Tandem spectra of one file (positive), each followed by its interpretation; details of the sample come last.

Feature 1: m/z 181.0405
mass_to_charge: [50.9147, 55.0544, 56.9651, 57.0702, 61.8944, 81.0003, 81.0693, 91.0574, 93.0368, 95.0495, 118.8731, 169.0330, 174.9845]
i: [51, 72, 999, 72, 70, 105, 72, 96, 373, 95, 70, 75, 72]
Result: Low-mass fragments fit 95.0495 C6H7O+, 81.0693 C6H9+, 55.0544 C4H7+. Formula: undetermined. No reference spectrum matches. It comes off at 581 s.

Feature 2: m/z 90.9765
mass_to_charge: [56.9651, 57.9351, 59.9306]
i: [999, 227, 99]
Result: Reads as inorganic or metal-containing ion. (p = 0.80). It comes off at 581 s.

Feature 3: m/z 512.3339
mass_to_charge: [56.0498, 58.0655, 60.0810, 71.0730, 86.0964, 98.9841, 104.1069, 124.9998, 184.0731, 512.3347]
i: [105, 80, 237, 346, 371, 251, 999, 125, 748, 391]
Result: A weak lead: LPC 16:0;O, C24H50NO8P, [M+H]+. (p = 0.81). It comes off at 582 s.
Peaks: 56.0498 = C3H6N+ | 58.0655 = C3H8N+ | 60.0810 = C3H10N+ | 86.0964 = C5H12N+ | 98.9841 = H4O4P+ | 104.1069 = C5H14NO+ | 124.9998 = C2H6O4P+ | 184.0731 = C5H15NO4P+ | 512.3347 = C24H51NO8P+ (precursor)

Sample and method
Organism or sample type: Homo sapiens
Mass spectrometer: Q Exactive
Material: plasma
Clinical group: first episode psychosis
Dataset: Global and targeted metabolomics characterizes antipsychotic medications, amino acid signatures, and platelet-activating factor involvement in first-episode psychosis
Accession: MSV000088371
